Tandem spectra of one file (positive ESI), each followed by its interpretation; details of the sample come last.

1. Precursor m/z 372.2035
- 276.1593  100 = C16H22NO3+ loss of C2H8O4
- 294.1696  68 = C16H24NO4+ loss of C2H6O3
- 194.0451  23 = C9H8NO4+
- 166.0502  22 = C8H8NO3+
- 277.1622  21
- 147.1168  16 = C11H15+
- 295.1783  16 = C16H25NO4+•
- 84.0446  13 = C4H6NO+
- 258.1498  11 = C16H20NO2+
- 96.0446  10 = C5H6NO+
- 193.1227  9 = C12H17O2+
- 175.1119  9 = C12H15O+
- 248.1653  8 = C15H22NO2+
- 142.0500  8 = C6H8NO3+
- 105.0710  6
- 354.1986  6
- 147.0461  6
- 114.0561  5
Identity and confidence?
Best ion formula, uncertain: C18H30NO7+. (p = 0.73). tR 3.1 min.

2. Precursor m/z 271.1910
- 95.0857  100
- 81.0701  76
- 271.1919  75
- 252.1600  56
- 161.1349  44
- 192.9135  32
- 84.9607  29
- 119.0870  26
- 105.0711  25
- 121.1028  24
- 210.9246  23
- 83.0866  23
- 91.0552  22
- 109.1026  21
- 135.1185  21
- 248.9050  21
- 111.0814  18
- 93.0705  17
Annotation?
Low-mass fragments fit 95.0857 C7H11+, 93.0705 C7H9+, 81.0701 C6H9+. tR 3.1 min.

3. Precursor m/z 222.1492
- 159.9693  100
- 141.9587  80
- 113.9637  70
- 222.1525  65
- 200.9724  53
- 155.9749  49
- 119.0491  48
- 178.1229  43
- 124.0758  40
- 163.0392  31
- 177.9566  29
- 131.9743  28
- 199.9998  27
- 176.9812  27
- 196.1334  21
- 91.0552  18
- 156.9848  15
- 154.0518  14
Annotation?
Low-mass fragments fit 124.0758 C7H10NO+. tR 3.0 min.

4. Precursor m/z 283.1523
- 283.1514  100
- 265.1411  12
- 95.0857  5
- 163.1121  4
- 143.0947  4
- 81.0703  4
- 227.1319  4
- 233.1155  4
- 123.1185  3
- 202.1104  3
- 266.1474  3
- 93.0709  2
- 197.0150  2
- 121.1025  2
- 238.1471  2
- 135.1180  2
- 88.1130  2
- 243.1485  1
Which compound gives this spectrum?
Best ion formula, uncertain: C13H24NaO5+. This scan alone may not settle the call. tR 3.0 min.

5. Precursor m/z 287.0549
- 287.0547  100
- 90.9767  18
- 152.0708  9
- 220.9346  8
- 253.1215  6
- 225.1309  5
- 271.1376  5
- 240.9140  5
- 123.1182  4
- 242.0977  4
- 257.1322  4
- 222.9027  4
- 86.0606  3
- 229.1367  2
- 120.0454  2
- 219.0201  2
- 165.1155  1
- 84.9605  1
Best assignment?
The ion is C15H11O6+. This scan alone may not settle the call. tR 2.9 min.

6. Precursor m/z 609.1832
- 395.0765  100
- 299.0546  70 = C16H11O6+
- 315.0494  66 = C16H11O7+
- 413.0871  54 = C21H17O9+
- 367.0816  53 = C20H15O7+
- 427.1027  36 = C22H19O9+
- 339.0869  35 = C19H15O6+
- 431.0974  33 = C21H19O10+
- 396.0801  28
- 409.0921  26
- 445.1133  24 = C22H21O10+
- 329.0654  24 = C17H13O7+
- 85.0286  23 = C4H5O2+
- 327.0500  17 = C17H11O7+
- 313.0697  17 = C17H13O6+
- 414.0907  16
- 300.0581  14
- 316.0533  14
What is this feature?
The ion is C28H33O15+. Likely class: Flavonoids. (p = 0.99). tR 3.0 min.

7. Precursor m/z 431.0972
- 299.0547  100 = C16H11O6+
- 395.0761  60 = C21H15O8+ loss of 2 H2O
- 413.0869  41 = C21H17O9+ loss of H2O
- 367.0816  32 = C20H15O7+ loss of CH2O2 + H2O
- 329.0656  24 = C17H13O7+
- 325.0708  24 = C18H13O6+
- 300.0584  23
- 339.0930  21
- 287.0544  18 = C15H11O6+
- 313.0700  16 = C17H13O6+
- 323.0544  16 = C18H11O6+
- 353.0653  14 = C19H13O7+ loss of C2H6O3
- 311.0544  14 = C17H11O6+
- 396.0802  13
- 414.0904  11
- 368.0918  10
- 369.0672  8
- 349.0768  8
What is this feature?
Ion C21H19O10+, likely [M+H]+ of C21H18O10; structure open. Likely class: Flavonoids. (p = 0.89). tR 2.9 min.
Candidates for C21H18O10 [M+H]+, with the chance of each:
- Derhamnosylmaysin, CC1OC(c2c(O)cc3oc(-c4ccc(O)c(O)c4)cc(=O)c3c2O)C(O)C(O)C1=O (0.12)
- not listed (0.88)

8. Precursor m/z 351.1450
- 333.1335  100 = C18H21O6+ loss of H2O
- 334.1368  34
- 315.1217  25 = C18H19O5+ loss of 2 H2O
- 287.1278  19 = C17H19O4+ loss of CH2O2 + H2O
- 269.1216  17
- 221.0478  15
- 169.0286  14
- 297.1163  13
- 230.1439  13
- 305.1436  12
- 81.0707  12 = C6H9+
- 90.9776  11
- 105.0711  10
- 241.1269  10
- 233.1221  10
- 259.1368  9
- 175.0407  5
- 93.0706  5 = C7H9+
Annotation?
Best ion formula, uncertain: C18H23O7+. This scan alone may not settle the call. (p = 0.81). tR 3.1 min.

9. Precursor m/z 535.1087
- 287.0547  100 = C15H11O6+
- 163.0391  20 = C9H7O3+
- 288.0579  18
- 85.0286  8 = C4H5O2+
- 127.0391  7 = C6H7O3+
- 109.0285  4 = C6H5O2+
- 97.0286  4 = C5H5O2+
- 81.0344  3
- 159.0311  3
- 145.0511  3
- 287.0101  3
- 194.0476  3
- 99.0449  3
- 87.0085  2
- 105.0192  2
What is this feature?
[M+H]+ of C24H22O14; a weak lead is UNII-Y21Y84KXUM, O=C(O)CC(=O)OCC1OC(Oc2c(-c3ccc(O)cc3)oc3cc(O)cc(O)c3c2=O)C(O)C(O)C1O or something close to it. Likely class: Flavonoids. (p = 0.67). tR 3.0 min.
Candidates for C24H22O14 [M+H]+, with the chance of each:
- UNII-Y21Y84KXUM, O=C(O)CC(=O)OCC1OC(Oc2c(-c3ccc(O)cc3)oc3cc(O)cc(O)c3c2=O)C(O)C(O)C1O (0.67)
- not listed (0.33)

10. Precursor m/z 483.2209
- 483.2203  100 = C22H36NaO10+ precursor
- 219.1748  29 = C15H23O+
- 439.2309  28 = C21H36NaO8+ loss of CO2
- 440.2336  9
- 397.2205  9 = C19H34NaO7+ loss of C3H2O3
- 237.1891  5
- 135.1180  4
- 271.0458  3 = C11H11O8+
- 111.0810  2 = C7H11O+
- 421.2273  2
- 379.2156  2
- 285.1725  2
- 89.0605  2 = C4H9O2+
- 398.2276  2
- 163.1131  1
- 217.1619  1
- 97.0656  1 = C6H9O+
- 161.1346  1
What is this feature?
Best ion formula, uncertain: C22H36NaO10+. (p = 0.56). tR 3.0 min.

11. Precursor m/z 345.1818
- 281.1281  100 = C17H17N2O2+ loss of C2H8O2
- 313.1541  95 = C18H21N2O3+ loss of CH4O
- 314.1574  24
- 282.1315  23
- 253.1333  22 = C16H17N2O+ loss of C3H8O3
- 252.1255  12 = C16H16N2O+•
- 345.1803  7 = C19H25N2O4+ precursor
- 224.0947  6
- 237.1024  5
- 254.1374  5
- 249.1028  4
- 225.1023  3
- 251.1177  2
What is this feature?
Ion C19H25N2O4+, likely [M+H]+ of C19H24N2O4; structure open. (p = 0.86). tR 3.0 min.

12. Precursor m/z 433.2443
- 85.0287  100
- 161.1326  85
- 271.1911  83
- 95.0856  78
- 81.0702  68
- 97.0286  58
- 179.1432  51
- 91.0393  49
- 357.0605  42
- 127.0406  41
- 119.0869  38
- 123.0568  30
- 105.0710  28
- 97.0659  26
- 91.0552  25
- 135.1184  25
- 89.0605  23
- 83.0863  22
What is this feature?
Neutral losses: C6H10O5 to 271.1911. Low-mass fragments fit 161.1326 C12H17+, 97.0286 C5H5O2+, 95.0856 C7H11+, 91.0393 C3H7O3+, 89.0605 C4H9O2+, 85.0287 C4H5O2+, 83.0863 C6H11+, 81.0702 C6H9+. tR 3.1 min.

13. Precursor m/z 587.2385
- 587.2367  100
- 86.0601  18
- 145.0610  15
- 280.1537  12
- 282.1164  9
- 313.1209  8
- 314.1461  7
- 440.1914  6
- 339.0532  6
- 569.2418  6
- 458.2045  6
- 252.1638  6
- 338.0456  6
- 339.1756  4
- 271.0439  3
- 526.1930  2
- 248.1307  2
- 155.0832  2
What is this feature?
Low-mass fragments fit 145.0610 C5H9N2O3+, 86.0601 C4H8NO+. tR 2.9 min.

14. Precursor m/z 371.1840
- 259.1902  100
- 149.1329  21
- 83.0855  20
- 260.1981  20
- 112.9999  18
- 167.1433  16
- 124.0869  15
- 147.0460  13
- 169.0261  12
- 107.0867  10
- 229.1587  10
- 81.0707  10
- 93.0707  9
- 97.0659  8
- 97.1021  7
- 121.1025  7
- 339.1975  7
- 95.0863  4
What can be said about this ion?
Low-mass fragments fit 167.1433 C11H19O+, 149.1329 C11H17+, 124.0869 C6H10N3+, 83.0855 C6H11+. tR 3.0 min.

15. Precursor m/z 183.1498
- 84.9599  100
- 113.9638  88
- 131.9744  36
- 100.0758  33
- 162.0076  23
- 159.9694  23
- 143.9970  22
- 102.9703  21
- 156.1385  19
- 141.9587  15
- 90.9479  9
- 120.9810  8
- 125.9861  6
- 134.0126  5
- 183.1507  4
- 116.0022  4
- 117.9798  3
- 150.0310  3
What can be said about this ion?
The ion is C10H19N2O+. This scan alone may not settle the call. Some main peaks are unassigned, so the spectrum may be mixed. tR 3.0 min.

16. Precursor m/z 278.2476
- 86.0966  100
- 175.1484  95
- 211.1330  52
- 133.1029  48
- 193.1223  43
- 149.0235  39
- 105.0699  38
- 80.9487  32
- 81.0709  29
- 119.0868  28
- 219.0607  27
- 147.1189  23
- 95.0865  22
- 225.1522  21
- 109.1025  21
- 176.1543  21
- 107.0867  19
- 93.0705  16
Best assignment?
Low-mass fragments fit 105.0699 C8H9+, 93.0705 C7H9+, 86.0966 C5H12N+. tR 3.1 min.

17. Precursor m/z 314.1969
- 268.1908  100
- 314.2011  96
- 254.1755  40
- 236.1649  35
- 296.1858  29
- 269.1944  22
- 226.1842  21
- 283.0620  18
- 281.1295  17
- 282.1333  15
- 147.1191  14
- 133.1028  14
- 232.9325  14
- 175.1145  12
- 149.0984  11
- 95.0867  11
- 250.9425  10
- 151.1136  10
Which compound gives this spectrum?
Candidate ion formulas, none certain: C16H28NO5+ (score 0.91, explains 36%). The first would be C16H27NO5 as [M+H]+. If C16H28NO5+: assigned ions: 296.1858 C16H26NO4+, 268.1908 C15H26NO3+, 254.1755 C14H24NO3+, 236.1649 C14H22NO2+. Neutral losses: H2O to 296.1858, CH2O2 to 268.1908, C2H4O2 to 254.1755. tR 3.1 min.

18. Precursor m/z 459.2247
- 135.1171  100 = C10H15+
- 211.1695  93 = C13H23O2+
- 109.1014  72 = C8H13+
- 193.1589  67 = C13H21O+
- 175.1484  55 = C13H19+
- 195.1774  53
- 127.0393  45 = C6H7O3+
- 85.0286  43 = C4H5O2+
- 139.1137  41
- 105.0183  40 = C3H5O4+
- 119.0871  35
- 459.2217  33 = C22H35O10+ precursor
- 111.1173  30 = C8H15+
- 177.1644  30 = C13H21+
- 109.0287  27 = C6H5O2+
- 95.0857  27 = C7H11+
- 89.0607  24 = C4H9O2+
- 107.0869  24
Best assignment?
Ion C22H35O10+, likely [M+H]+ of C22H34O10; structure open. (p = 0.80). tR 3.0 min.

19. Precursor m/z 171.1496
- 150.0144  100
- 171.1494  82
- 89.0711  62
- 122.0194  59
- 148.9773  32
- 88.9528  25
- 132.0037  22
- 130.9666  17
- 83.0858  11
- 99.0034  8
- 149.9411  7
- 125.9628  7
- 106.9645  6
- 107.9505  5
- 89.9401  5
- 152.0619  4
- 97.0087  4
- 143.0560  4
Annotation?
Best ion formula, uncertain: C9H19N2O+. The call may need more than this one scan. Some main peaks are unassigned, so the spectrum may be mixed. tR 3.0 min.

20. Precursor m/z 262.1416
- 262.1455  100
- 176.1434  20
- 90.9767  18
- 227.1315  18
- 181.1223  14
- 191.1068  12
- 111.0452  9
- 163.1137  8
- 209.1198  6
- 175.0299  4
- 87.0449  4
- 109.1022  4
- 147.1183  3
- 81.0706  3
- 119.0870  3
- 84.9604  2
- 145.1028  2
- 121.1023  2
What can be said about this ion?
Low-mass fragments fit 87.0449 C4H7O2+, 81.0706 C6H9+. tR 3.0 min.

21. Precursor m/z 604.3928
- 117.0912  100 = C6H13O2+
- 175.1332  47 = C9H19O3+
- 425.3114  29 = C21H45O8+
- 233.1751  18 = C12H25O4+
- 251.1857  9 = C12H27O5+
- 447.3475  9
- 115.0754  8 = C6H11O2+
- 426.3161  7
- 176.1364  6
- 118.0945  6
- 85.0287  6 = C4H5O2+
- 422.0951  4
- 291.2213  4
- 99.0816  3
- 101.0972  3
- 458.1161  3
- 440.1070  3
- 448.3613  3
What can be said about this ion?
Ion C27H58NO13+, likely [M+NH4]+ of C27H54O13; structure open. (p = 0.82). tR 3.1 min.
Candidates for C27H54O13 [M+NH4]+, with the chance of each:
- CC(O)COC(C)COC(C)COC(C)COC(C)COC(C)COC(C)COC1OC(CO)C(O)C(O)C1O (in silico) (0.14)
- CC(CO)OCC(C)OCC(C)OCC(C)OCC(C)OCC(C)OCC(C)OC1OC(CO)C(O)C(O)C1O (in silico) (0.04)
- not listed (0.82)

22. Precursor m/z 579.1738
- 331.0813  100 = C17H15O7+
- 397.0928  42 = C21H17O8+
- 379.0817  36
- 283.0601  32 = C16H11O5+
- 415.1023  32 = C21H19O9+
- 332.0845  26
- 351.0875  17 = C20H15O6+
- 284.0647  13
- 85.0287  13 = C4H5O2+
- 313.0752  12
- 295.0647  10
- 398.1034  9
- 433.1215  8
- 271.0647  8
- 166.0512  6
- 331.0443  6 = C16H11O8+
- 416.1081  5
- 380.0876  5
Identity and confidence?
[M+H]+ of C27H30O14; a weak lead is isovitexin 2''-O-rhamnoside, CC1OC(OC2C(c3c(O)cc4oc(-c5ccc(O)cc5)cc(=O)c4c3O)OC(CO)C(O)C2O)C(O)C(O)C1O or something close to it. This scan alone may not settle the call. (p = 0.57). tR 3.1 min.

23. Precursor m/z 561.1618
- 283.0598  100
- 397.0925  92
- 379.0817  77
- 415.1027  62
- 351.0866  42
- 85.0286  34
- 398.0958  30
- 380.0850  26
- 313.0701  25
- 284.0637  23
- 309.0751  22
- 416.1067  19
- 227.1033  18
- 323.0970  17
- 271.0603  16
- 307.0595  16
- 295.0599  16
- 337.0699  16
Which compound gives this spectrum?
Neutral losses: C6H10O4 to 415.1027. Low-mass fragments fit 85.0286 C4H5O2+. tR 3.1 min.

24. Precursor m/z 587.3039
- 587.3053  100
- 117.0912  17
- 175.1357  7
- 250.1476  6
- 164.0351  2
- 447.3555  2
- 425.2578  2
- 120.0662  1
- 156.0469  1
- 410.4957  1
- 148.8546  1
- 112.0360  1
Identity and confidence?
The ion is C27H48NaO12+. Another ion of the same compound would help confirm this. tR 3.1 min.

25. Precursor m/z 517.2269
- 517.2250  100 = C22H38NaO12+ precursor
- 485.1974  15 = C21H34NaO11+ loss of CH4O
- 89.0607  12 = C4H9O2+
- 140.0696  9
- 133.0874  8
- 223.0512  5
- 161.0983  4
- 194.0470  4
- 166.0513  4
- 87.0447  4 = C4H7O2+
- 163.0410  3
- 93.0709  3 = C7H9+
- 102.0925  2
- 383.4391  2
- 395.1919  2 = C17H31O10+
- 97.0293  2 = C5H5O2+
- 395.0266  2
Best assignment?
Ion C22H38NaO12+, likely [M+Na]+ of C22H38O12; structure open. This scan alone may not settle the call. (p = 0.70). tR 3.0 min.

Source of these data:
Organism or sample type: Zea mays
Instrument: Q-Exactive
Preparation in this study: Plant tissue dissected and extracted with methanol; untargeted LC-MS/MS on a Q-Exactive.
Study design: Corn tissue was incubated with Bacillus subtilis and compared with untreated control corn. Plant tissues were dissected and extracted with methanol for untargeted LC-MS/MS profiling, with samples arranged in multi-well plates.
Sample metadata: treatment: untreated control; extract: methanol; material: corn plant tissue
Project: Corn-Bacillus Interaction V
Tags: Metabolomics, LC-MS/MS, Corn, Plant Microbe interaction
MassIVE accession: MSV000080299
